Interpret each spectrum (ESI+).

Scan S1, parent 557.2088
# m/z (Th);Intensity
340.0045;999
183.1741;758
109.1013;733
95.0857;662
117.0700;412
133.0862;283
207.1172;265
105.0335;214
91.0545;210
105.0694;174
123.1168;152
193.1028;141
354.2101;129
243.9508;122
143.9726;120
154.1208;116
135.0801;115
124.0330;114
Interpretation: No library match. No confident formula. Fragments with one fitting formula: 133.0862 C6H13O3+, 123.1168 C9H15+, 117.0700 C9H9+, 109.1013 C8H13+, 105.0694 C8H9+, 95.0857 C7H11+, 91.0545 C7H7+. Often a marker: 133.0862 (polyethylene glycol unit), 91.0545 (benzyl or tropylium); isomers are possible. Retention 34.7 min.

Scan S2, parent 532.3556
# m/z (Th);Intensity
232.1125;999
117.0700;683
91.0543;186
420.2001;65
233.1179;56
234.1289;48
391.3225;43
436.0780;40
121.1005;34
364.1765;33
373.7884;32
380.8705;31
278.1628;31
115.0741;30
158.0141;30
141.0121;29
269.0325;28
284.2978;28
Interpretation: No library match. No confident formula. Fragments with one fitting formula: 117.0700 C9H9+, 91.0543 C7H7+. Often a marker: 91.0543 (benzyl or tropylium); isomers are possible. Retention 34.7 min.

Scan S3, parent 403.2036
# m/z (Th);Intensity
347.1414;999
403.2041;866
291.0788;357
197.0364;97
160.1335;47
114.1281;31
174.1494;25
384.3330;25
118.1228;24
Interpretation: Best ion formula, uncertain: C23H32O4P+. Retention 34.8 min.
Peak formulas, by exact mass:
  197.0364 = C9H10O3P+
  291.0788 = C15H16O4P+
  347.1414 = C19H24O4P+ (C4H8 lost)
  403.2041 = precursor
Candidates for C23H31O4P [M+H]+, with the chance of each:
  Cc1cc2c(c(C(C)(C)C)c1)OP(=O)(O)Oc1c(cc(C)cc1C(C)(C)C)C2, p=29%
  none of these, p=71%

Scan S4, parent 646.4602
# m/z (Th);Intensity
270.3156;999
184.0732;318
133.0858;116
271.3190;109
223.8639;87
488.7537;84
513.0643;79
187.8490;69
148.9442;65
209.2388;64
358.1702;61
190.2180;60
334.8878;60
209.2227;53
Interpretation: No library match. Formula candidates: C38H65NO5P+, score 0.10. Retention 34.9 min.

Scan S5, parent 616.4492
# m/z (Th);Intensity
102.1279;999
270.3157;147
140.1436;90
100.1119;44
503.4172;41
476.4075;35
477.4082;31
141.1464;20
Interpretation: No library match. No confident formula. Fragments with one fitting formula: 140.1436 C9H18N+, 102.1279 C6H16N+. Retention 35.0 min.

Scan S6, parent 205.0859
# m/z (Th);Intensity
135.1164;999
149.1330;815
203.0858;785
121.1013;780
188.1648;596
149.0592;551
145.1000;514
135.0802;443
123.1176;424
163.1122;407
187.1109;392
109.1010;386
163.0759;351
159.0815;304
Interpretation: Best ion formula, uncertain: C12H13O3+. This spectrum alone may not be enough to confirm it. Retention 35.1 min.

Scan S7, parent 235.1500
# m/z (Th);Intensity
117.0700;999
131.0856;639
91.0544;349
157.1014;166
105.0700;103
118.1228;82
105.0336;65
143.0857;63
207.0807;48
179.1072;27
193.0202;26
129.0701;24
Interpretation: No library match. No confident formula. Fragments with one fitting formula: 157.1014 C12H13+, 143.0857 C11H11+, 131.0856 C10H11+, 117.0700 C9H9+, 105.0700 C8H9+, 91.0544 C7H7+. Often a marker: 91.0544 (benzyl or tropylium); isomers are possible. Retention 35.2 min.

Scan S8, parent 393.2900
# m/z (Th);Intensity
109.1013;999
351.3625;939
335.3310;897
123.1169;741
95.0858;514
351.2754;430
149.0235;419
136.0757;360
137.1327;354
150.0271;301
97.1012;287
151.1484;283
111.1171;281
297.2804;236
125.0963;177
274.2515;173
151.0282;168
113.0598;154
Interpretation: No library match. No confident formula. Fragments with one fitting formula: 151.1484 C11H19+, 137.1327 C10H17+, 125.0963 C8H13O+, 123.1169 C9H15+, 113.0598 C6H9O2+, 111.1171 C8H15+, 109.1013 C8H13+, 97.1012 C7H13+, 95.0858 C7H11+. Retention 35.2 min.

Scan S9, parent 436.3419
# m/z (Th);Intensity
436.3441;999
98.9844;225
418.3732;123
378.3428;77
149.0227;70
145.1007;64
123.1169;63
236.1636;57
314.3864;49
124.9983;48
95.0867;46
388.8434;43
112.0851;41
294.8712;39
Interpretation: Best ion formula, uncertain: C26H46NO4+. Retention 35.3 min.

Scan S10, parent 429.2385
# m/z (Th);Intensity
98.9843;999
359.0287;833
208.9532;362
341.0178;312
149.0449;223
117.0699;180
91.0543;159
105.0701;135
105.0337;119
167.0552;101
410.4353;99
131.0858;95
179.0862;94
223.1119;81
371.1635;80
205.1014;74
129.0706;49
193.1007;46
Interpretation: Likely siloxane background ion. Retention 35.6 min.

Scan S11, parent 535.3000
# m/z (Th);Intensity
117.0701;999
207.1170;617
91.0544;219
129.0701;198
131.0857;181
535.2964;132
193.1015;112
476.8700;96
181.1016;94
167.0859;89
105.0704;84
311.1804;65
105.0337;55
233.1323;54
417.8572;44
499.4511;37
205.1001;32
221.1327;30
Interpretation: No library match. Formula candidates: C40H39O+, score 0.21; C28H43N2O8+, score 0.13. Fragments with one fitting formula: 131.0857 C10H11+, 129.0701 C10H9+, 117.0701 C9H9+, 105.0704 C8H9+, 91.0544 C7H7+. Often a marker: 91.0544 (benzyl or tropylium); isomers are possible. Retention 35.7 min.

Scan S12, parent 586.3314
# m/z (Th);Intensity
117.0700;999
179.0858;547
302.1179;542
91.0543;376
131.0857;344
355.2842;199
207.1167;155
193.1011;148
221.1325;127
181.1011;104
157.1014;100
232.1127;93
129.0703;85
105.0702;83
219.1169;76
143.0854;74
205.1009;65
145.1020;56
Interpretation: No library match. Formula candidates: C32H48N3O5S+, score 0.10. Fragments with one fitting formula: 157.1014 C12H13+, 145.1020 C11H13+, 143.0854 C11H11+, 131.0857 C10H11+, 129.0703 C10H9+, 117.0700 C9H9+, 105.0702 C8H9+, 91.0543 C7H7+. Often a marker: 91.0543 (benzyl or tropylium); isomers are possible. Retention 35.8 min.

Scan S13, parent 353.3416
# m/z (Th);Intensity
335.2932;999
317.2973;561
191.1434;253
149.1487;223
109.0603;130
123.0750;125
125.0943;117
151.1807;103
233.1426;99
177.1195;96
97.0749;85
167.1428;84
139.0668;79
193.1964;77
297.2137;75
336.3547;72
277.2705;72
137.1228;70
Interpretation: Ion formula C23H45O2+; adduct and structure open. This scan alone may not settle the call. Some main peaks are unassigned, so the spectrum may be mixed. Retention 35.8 min.

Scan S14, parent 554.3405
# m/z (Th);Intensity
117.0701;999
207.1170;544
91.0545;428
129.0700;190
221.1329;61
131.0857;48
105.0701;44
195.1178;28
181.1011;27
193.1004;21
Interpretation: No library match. No confident formula. Fragments with one fitting formula: 129.0700 C10H9+, 117.0701 C9H9+, 91.0545 C7H7+. Often a marker: 91.0545 (benzyl or tropylium); isomers are possible. Retention 35.9 min.

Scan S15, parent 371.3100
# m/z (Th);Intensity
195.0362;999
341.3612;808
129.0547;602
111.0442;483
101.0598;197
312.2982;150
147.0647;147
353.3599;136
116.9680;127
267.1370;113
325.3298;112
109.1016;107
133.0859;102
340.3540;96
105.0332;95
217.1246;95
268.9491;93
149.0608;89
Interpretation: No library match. No confident formula. Fragments with one fitting formula: 129.0547 C6H9O3+, 111.0442 C6H7O2+, 109.1016 C8H13+, 101.0598 C5H9O2+. Retention 36.0 min.

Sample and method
Organism or sample type: Homo sapiens
Instrument: LTQ Orbitrap Velos
Study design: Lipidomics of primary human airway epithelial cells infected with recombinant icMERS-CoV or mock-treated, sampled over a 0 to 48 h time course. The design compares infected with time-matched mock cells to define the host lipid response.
This injection: method: lipidomics, positive mode, LC-MS/MS, LTQ Orbitrap Velos; time: 36 h; treatment: mock infection; extract: MPLEx chloroform/methanol, lipid phase; material: primary human airway epithelial cells
Title: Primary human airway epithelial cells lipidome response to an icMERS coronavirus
